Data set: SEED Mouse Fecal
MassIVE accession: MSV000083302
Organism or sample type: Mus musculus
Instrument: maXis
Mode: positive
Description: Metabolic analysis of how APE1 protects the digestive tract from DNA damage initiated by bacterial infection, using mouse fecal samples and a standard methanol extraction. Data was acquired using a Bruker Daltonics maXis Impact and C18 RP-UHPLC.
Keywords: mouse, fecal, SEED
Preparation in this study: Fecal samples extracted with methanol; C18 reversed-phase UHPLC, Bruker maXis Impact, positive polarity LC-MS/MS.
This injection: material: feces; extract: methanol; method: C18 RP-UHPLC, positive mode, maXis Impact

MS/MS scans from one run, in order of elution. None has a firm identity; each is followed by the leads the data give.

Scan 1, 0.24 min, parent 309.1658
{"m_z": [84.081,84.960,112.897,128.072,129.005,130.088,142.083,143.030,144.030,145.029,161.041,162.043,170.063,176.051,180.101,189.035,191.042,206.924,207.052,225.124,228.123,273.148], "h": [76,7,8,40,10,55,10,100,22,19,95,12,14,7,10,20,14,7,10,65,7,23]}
[M+H]+ of C12H24N2O7, probably fructosyl-lysine, NC(CCCCNCC(=O)C(O)C(O)C(O)CO)C(=O)O. Likely class: Carboxylic acids and derivatives. This scan alone may not settle the call.
Assigned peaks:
  228.123 C11H18NO4+ (CH7NO3 lost)
  225.124 C11H17N2O3+ (CH8O4 lost)
  180.101 C10H14NO2+ (C2H11NO5 lost)
  145.029 C9H5O2+ (C3H20N2O5 lost)
  144.030 C5H6NO4+ (C7H19NO3 lost)
  129.005 C4H3NO4+•
  128.072 C6H10NO2+ (C6H15NO5 lost)
  84.081 C5H10N+
Ranked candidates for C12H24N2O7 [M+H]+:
  fructosyl-lysine, NC(CCCCNCC(=O)C(O)C(O)C(O)CO)C(=O)O, p=0.76
  not listed, p=0.24

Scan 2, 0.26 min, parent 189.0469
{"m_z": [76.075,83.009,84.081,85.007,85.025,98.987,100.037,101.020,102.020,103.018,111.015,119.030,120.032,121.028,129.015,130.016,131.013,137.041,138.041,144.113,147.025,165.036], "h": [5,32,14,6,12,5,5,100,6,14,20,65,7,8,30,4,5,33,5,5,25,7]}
No confident match or formula.

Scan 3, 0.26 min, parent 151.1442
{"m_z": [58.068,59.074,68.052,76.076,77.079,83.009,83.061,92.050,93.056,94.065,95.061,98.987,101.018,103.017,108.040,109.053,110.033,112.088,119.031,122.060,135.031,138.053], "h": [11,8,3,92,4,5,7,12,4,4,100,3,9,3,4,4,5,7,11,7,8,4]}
Tentative composition C6H19N2O2+. This scan alone may not settle the call. Some main peaks are unassigned, so the spectrum may be mixed.
